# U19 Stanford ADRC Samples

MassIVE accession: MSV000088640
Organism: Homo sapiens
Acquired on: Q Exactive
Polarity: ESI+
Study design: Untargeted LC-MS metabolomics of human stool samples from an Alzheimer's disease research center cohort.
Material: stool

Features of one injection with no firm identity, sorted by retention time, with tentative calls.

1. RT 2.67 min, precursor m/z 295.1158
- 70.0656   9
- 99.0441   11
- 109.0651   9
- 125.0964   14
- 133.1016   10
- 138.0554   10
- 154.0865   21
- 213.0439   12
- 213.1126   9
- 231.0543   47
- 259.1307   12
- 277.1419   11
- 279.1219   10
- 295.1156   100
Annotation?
Low-mass fragments fit 154.0865 C8H12NO2+, 138.0554 C7H8NO2+, 133.1016 C10H13+, 125.0964 C8H13O+, 109.0651 C7H9O+, 99.0441 C5H7O2+, 70.0656 C4H8N+.

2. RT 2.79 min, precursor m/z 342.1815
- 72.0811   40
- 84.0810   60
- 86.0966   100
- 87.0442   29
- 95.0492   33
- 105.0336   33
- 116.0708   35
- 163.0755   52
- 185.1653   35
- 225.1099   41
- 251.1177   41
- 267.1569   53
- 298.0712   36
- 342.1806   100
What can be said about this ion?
Losses from the precursor: C3H9NO2 to 251.1177. Low-mass fragments fit 116.0708 C5H10NO2+, 95.0492 C6H7O+, 87.0442 C4H7O2+, 86.0966 C5H12N+, 84.0810 C5H10N+, 72.0811 C4H10N+.

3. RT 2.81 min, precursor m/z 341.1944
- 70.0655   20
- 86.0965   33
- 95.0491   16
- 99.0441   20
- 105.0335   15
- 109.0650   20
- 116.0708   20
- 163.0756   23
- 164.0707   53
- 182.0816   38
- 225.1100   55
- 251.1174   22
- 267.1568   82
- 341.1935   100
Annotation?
Low-mass fragments fit 116.0708 C5H10NO2+, 109.0650 C7H9O+, 99.0441 C5H7O2+, 86.0965 C5H12N+, 70.0655 C4H8N+.

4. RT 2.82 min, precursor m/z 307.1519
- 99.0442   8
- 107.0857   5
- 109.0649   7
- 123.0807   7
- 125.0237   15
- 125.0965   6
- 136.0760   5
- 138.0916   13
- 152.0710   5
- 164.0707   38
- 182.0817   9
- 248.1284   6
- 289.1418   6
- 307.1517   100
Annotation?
Ion C15H24NaO5+, likely [M+Na]+ of C15H24O5; structure open. This scan alone may not settle the call. (p = 0.75).
Peak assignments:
307.1517: C15H24NaO5+ precursor
289.1418: C15H22NaO4+
125.0965: C8H13O+
125.0237: C6H5O3+
123.0807: C8H11O+
109.0649: C7H9O+
107.0857: C8H11+
99.0442: C5H7O2+

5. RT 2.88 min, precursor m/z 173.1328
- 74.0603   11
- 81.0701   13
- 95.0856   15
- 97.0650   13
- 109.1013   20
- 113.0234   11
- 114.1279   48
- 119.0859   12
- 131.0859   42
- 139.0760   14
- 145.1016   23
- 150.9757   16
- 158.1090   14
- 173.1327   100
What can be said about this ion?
Losses from the precursor: C2H4 to 145.1016, C3H6 to 131.0859, C6H6 to 95.0856. Low-mass fragments fit 145.1016 C11H13+, 131.0859 C10H11+, 119.0859 C9H11+, 95.0856 C7H11+, 81.0701 C6H9+.

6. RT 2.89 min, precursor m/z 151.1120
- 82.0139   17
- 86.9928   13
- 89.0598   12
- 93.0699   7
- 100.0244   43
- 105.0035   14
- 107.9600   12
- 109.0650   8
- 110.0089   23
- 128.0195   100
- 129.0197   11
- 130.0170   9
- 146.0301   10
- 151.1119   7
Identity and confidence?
Composition C10H15O+; not identified further. Some main peaks are unassigned, so the spectrum may be mixed.

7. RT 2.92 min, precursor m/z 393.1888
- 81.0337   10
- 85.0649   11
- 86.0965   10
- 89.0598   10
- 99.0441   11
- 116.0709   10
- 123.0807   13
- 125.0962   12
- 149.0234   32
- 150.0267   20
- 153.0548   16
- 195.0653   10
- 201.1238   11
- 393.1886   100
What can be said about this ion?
Low-mass fragments fit 153.0548 C8H9O3+, 125.0962 C8H13O+, 123.0807 C8H11O+, 116.0709 C5H10NO2+, 99.0441 C5H7O2+, 89.0598 C4H9O2+, 86.0965 C5H12N+, 85.0649 C5H9O+, 81.0337 C5H5O+.

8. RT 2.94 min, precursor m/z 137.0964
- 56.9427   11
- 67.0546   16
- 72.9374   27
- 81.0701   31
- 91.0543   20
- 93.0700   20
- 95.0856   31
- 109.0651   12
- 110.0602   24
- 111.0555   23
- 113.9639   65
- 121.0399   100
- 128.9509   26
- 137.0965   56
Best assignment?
Tentative composition C9H13O+. Some main peaks are unassigned, so the spectrum may be mixed.

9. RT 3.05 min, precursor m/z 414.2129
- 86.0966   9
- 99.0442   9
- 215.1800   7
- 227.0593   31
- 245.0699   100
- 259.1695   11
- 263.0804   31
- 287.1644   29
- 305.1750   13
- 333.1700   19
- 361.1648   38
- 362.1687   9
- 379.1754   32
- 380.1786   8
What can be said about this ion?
Ion C20H32NO8+, likely [M+NH4]+ of C20H28O8; structure open.

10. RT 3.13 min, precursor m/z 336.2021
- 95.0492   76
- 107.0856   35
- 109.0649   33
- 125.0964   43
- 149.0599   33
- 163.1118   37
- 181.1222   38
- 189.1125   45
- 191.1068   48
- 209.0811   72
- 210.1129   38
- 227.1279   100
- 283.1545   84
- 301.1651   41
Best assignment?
Composition C15H30NO7+; not identified further. This scan alone may not settle the call. (p = 0.98).
Peak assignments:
301.1651: C15H25O6+
283.1545: C15H23O5+
227.1279: C12H19O4+
191.1068: C12H15O2+
189.1125: C9H17O4+
181.1222: C11H17O2+
163.1118: C11H15O+
149.0599: C9H9O2+
125.0964: C8H13O+
109.0649: C7H9O+
107.0856: C8H11+
95.0492: C6H7O+

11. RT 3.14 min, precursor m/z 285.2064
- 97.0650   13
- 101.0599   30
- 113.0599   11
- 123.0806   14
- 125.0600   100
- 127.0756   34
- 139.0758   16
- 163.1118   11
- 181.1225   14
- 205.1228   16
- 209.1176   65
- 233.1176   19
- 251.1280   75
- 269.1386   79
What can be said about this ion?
Tentative composition C16H29O4+. (p = 0.77).
Peak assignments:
205.1228: C13H17O2+
181.1225: C11H17O2+
139.0758: C8H11O2+
127.0756: C7H11O2+
125.0600: C7H9O2+
123.0806: C8H11O+
113.0599: C6H9O2+
101.0599: C5H9O2+
97.0650: C6H9O+

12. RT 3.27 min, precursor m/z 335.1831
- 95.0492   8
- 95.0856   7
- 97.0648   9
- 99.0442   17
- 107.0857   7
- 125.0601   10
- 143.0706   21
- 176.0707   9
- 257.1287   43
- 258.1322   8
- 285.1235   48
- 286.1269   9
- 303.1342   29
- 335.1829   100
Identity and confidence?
Tentative composition C17H28NaO5+. Another ion of the same compound would help confirm this.

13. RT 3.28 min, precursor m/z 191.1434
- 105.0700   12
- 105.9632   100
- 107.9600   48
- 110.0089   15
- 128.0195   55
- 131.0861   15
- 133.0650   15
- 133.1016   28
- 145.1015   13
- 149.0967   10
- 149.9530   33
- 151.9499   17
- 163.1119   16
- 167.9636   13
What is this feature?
Composition C13H19O+; not identified further. Some main peaks are unassigned, so the spectrum may be mixed.

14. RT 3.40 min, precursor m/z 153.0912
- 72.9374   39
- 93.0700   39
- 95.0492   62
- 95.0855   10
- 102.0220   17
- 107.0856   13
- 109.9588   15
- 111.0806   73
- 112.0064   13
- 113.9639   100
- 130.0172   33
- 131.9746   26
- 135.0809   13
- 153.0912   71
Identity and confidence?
Ion C9H13O2+, likely [M+H]+ of C9H12O2; structure open.

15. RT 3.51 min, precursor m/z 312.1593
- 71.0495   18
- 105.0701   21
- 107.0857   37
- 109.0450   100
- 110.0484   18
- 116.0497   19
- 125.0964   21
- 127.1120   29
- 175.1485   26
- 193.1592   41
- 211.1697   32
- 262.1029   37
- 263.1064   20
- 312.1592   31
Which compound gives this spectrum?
Low-mass fragments fit 127.1120 C8H15O+, 125.0964 C8H13O+, 116.0497 C8H6N+, 107.0857 C8H11+, 105.0701 C8H9+, 71.0495 C4H7O+.
